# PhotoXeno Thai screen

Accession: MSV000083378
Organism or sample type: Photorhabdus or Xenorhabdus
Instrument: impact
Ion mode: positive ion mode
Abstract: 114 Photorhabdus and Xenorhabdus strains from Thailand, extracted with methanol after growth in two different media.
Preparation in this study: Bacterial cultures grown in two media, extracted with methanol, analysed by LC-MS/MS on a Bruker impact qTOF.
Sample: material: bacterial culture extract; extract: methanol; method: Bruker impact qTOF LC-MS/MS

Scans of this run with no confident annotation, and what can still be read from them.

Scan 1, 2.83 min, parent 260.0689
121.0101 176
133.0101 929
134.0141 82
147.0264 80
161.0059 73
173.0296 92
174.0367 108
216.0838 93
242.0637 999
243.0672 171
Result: [M+H]+ of C14H13NO2S; best candidate, uncertain: O=C(O)c1nc(CC2CC2)sc1-c1ccccc1. This scan alone may not settle the call.
Assigned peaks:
- 242.0637 C14H12NOS+ loss of H2O
- 216.0838 C13H14NS+ loss of CO2
- 174.0367 C10H8NS+ loss of C4H6O2
- 161.0059 C9H5OS+ loss of C5H9NO
- 147.0264 C9H7S+ loss of C5H7NO2
- 133.0101 C8H5S+ loss of C6H9NO2
- 121.0101 C7H5S+ loss of C7H9NO2
Chance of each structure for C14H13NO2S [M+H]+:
- O=C(O)c1nc(CC2CC2)sc1-c1ccccc1, p=52%
- O=C(O)c1sc(CC2CC2)nc1-c1ccccc1, p=7%
- CC1CC1c1nc(-c2ccccc2)c(C(=O)O)s1, p=6%
- not listed, p=35%

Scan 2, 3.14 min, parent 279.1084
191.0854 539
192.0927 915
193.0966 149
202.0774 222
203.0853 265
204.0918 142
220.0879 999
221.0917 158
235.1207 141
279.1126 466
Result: Likely formula C17H14N2O2 ([M+H]+, ion C17H15N2O2+).
Assigned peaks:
- 279.1126 precursor
- 235.1207 C16H15N2+ loss of CO2
- 203.0853 C16H11+ loss of CH4N2O2
- 191.0854 C15H11+ loss of C2H4N2O2

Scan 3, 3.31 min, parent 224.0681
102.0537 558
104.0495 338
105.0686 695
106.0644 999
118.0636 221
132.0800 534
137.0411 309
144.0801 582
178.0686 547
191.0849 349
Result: Tentative composition C12H11NNaO2+. Another ion of the same compound would help confirm this.
Assigned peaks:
- 144.0801 C10H10N+ loss of C2HNaO2
- 132.0800 C9H10N+ loss of C3HNaO2
- 106.0644 C7H8N+ loss of C5H3NaO2
- 104.0495 C7H6N+ loss of C5H5NaO2
- 102.0537 C4H8NO2+ loss of C8H3Na

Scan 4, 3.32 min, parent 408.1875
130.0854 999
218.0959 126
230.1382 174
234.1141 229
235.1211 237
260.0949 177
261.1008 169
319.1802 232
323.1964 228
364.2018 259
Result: Candidate ion formulas, none certain: C23H26N3O4+ 0.22.

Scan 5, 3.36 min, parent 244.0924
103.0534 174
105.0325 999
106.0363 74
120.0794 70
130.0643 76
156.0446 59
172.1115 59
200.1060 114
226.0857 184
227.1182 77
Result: Candidate ion formulas, none certain: C14H14NO3+ 0.80; C9H14N3O5+ 0.13. Top candidate: [M+H]+ of C14H13NO3. If C14H14NO3+: fragments: 226.0857 C14H12NO2+, 200.1060 C13H14NO+, 172.1115 C12H14N+, 156.0446 C10H6NO+, 130.0643 C9H8N+, 105.0325 C7H5O+, 103.0534 C8H7+.

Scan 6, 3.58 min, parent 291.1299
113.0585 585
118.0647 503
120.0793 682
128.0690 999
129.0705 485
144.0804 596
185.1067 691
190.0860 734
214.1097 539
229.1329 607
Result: Reads as calcium adduct ion (CaC12H27O3S+).

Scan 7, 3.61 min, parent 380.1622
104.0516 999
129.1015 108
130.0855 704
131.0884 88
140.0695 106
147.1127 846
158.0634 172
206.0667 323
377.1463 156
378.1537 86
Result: Candidate ion formulas, none certain: C18H26N3O4S+ 0.19.

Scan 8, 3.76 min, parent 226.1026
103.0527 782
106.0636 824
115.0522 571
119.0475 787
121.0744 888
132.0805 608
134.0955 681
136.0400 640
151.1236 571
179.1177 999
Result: Low-mass fragments fit 151.1236 C9H15N2+, 132.0805 C9H10N+.

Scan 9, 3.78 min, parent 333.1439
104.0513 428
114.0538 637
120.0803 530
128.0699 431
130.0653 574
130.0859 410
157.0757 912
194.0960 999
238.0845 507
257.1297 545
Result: Losses from the precursor: C8H13NO5 to 130.0653. Candidate ion formulas, none certain: C17H21N2O5+ 0.18.

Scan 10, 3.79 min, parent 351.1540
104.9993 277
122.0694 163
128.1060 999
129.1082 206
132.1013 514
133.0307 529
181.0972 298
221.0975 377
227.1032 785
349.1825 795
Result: Tentative composition C17H23N2O6+. The call may need more than this one scan.
Assigned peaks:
- 181.0972 C9H13N2O2+ loss of C8H10O4
- 132.1013 C6H14NO2+
- 128.1060 C7H14NO+

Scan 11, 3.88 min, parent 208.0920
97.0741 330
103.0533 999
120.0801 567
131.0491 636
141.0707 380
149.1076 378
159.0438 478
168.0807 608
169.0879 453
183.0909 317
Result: Not annotated.

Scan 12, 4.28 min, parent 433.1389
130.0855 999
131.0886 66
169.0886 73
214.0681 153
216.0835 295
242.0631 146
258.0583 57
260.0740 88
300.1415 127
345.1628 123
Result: Candidate ion formulas, none certain: C21H25N2O6S+ 0.09.

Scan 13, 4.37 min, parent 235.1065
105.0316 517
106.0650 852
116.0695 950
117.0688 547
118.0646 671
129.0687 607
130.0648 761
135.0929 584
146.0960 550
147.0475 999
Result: Losses from the precursor: C5H7NO3 to 106.0650. Low-mass fragments fit 116.0695 C5H10NO2+.

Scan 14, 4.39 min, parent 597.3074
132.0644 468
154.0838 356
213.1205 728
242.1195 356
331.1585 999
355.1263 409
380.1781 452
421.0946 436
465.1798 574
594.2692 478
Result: Low-mass fragments fit 132.0644 C5H10NO3+.

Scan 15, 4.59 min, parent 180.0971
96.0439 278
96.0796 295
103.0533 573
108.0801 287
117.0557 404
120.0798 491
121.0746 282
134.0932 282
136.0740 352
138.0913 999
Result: Losses from the precursor: CH2O2 to 134.0932.

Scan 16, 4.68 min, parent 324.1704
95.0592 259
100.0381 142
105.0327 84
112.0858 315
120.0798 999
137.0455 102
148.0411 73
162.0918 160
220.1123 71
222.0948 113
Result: Candidate ion formulas, none certain: C16H26N3O2S+ 0.54; C19H22N3O2+ 0.44. Top candidate: [M+H]+ of C16H25N3O2S. If C16H26N3O2S+: peaks explained: 222.0948 C12H16NOS+, 162.0918 C10H12NO+, 148.0411 C5H10NO2S+, 112.0858 C5H10N3+, 105.0327 C7H5O+, 100.0381 C4H6NO2+, 95.0592 C5H7N2+.

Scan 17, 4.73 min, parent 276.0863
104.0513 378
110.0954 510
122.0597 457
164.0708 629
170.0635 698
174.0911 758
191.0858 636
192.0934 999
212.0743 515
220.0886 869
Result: Unassigned.

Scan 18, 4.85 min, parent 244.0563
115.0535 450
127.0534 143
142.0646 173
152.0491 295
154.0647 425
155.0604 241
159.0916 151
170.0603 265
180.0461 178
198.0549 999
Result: Candidate ion formulas, none certain: C13H10NO4+ 0.18.

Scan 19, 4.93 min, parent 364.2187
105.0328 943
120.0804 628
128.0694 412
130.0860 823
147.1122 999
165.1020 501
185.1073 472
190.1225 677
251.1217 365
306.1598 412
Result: Likely formula C19H29N3O4 ([M+H]+, ion C19H30N3O4+). This scan alone may not settle the call.
Assigned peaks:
- 190.1225 C12H16NO+ loss of C7H14N2O3
- 185.1073 C12H13N2+ loss of C7H17NO4
- 165.1020 C9H13N2O+ loss of C10H17NO3
- 147.1122 C6H15N2O2+
- 130.0860 C6H12NO2+
- 128.0694 C6H10NO2+
- 105.0328 C7H5O+

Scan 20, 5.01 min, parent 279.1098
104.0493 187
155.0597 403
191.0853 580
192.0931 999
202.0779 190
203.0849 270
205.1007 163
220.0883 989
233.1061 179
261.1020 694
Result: Likely formula C17H14N2O2 ([M+H]+, ion C17H15N2O2+).
Assigned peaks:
- 261.1020 C17H13N2O+ loss of H2O
- 233.1061 C16H13N2+ loss of CH2O2
- 205.1007 C16H13+ loss of CH2N2O2
- 203.0849 C16H11+ loss of CH4N2O2
- 191.0853 C15H11+ loss of C2H4N2O2
- 155.0597 C10H7N2+ loss of C7H8O2
- 104.0493 C7H6N+ loss of C10H9NO2

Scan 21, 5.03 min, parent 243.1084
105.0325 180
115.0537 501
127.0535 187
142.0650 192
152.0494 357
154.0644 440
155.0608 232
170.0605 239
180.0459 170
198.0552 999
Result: Candidate ion formulas, none certain: C14H15N2O2+ 0.14.

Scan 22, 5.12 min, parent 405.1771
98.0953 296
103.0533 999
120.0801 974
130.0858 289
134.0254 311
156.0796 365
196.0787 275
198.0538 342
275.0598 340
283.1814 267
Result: Low-mass fragments fit 98.0953 C6H12N+.

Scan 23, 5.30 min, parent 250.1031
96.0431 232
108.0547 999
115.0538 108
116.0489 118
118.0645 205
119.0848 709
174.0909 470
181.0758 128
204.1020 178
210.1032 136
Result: Candidate ion formulas, none certain: C13H16NO4+ 0.33.

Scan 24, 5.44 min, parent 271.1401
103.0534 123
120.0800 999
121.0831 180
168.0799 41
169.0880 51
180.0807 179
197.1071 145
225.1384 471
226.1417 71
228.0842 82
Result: Candidate ion formulas, none certain: C16H19N2O2+ 0.55. Top candidate: [M+H]+ of C16H18N2O2. If C16H19N2O2+: fragment formulas: 225.1384 C15H17N2+, 197.1071 C13H13N2+, 180.0807 C13H10N+, 168.0799 C12H10N+, 103.0534 C8H7+.

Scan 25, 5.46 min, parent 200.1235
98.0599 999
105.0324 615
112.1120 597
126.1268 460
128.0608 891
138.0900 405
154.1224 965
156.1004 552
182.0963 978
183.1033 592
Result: Low-mass fragments fit 112.1120 C7H14N+.

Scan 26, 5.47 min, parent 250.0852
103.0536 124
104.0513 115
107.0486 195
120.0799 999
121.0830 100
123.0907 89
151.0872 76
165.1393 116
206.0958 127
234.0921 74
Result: Losses from the precursor: CO2 to 206.0958. Candidate ion formulas, none certain: C16H12NO2+ 0.85; C8H16N3O4S+ 0.08. If C16H12NO2+: assigned ions: 206.0958 C15H12N+, 107.0486 C7H7O+, 103.0536 C8H7+.

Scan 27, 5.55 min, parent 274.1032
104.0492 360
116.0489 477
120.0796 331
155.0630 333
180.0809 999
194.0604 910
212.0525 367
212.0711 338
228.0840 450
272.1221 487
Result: Tentative composition C15H16NO4+. Another ion of the same compound would help confirm this.
Assigned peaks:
- 212.0711 C13H10NO2+ loss of C2H6O2
- 194.0604 C13H8NO+ loss of C2H8O3
- 180.0809 C13H10N+ loss of C2H6O4
- 116.0489 C8H6N+ loss of C7H10O4
- 104.0492 C7H6N+ loss of C8H10O4

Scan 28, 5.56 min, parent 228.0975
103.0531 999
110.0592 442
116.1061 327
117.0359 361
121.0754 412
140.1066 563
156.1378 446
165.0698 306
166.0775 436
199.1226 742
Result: Tentative composition C12H15NNaO2+. Another ion of the same compound would help confirm this. Some main peaks are unassigned, so the spectrum may be mixed.

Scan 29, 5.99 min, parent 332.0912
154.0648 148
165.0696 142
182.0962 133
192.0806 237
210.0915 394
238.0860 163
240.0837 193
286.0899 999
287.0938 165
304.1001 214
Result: Candidate ion formulas, none certain: C17H18NO4S+ 0.35.

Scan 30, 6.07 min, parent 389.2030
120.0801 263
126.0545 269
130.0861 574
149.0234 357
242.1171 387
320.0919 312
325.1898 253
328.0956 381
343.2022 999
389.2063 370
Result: Tentative composition C21H29N2O5+.
Assigned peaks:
- 389.2063 precursor
- 343.2022 C20H27N2O3+ loss of CH2O2
- 325.1898 C20H25N2O2+ loss of CH2O2 + H2O
- 242.1171 C15H16NO2+ loss of C6H13NO3
- 149.0234 C8H5O3+
- 130.0861 C6H12NO2+
- 126.0545 C6H8NO2+
Chance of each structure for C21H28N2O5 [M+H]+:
- CCCCN1C(=O)C2C(c3ccccc3O)NC(CC(C)C)(C(=O)O)C2C1=O, p=19%
- not listed, p=81%

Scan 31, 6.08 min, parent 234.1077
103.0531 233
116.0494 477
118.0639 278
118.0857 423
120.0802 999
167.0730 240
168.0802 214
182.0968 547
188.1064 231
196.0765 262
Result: Low-mass fragments fit 118.0857 C5H12NO2+. Candidate ion formulas, none certain: C14H14F2N+ 0.11.

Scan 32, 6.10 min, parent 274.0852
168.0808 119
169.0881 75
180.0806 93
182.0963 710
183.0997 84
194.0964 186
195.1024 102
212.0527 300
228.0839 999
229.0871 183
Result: Candidate ion formulas, none certain: C15H16NO2S+ 0.10.

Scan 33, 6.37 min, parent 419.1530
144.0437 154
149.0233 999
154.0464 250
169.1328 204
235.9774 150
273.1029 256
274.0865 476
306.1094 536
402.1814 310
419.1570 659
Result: Candidate ion formulas, none certain: C19H23N4O7+ 0.10.

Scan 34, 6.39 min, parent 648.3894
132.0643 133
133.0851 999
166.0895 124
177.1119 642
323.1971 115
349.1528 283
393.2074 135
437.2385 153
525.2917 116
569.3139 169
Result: Tentative composition C32H58NO12+.
Assigned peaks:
- 525.2917 C24H45O12+ loss of C8H13N
- 437.2385 C20H37O10+
- 393.2074 C18H33O9+
- 349.1528 C26H21O+
- 323.1971 C22H27O2+
- 177.1119 C8H17O4+
- 133.0851 C6H13O3+
- 132.0643 C5H10NO3+
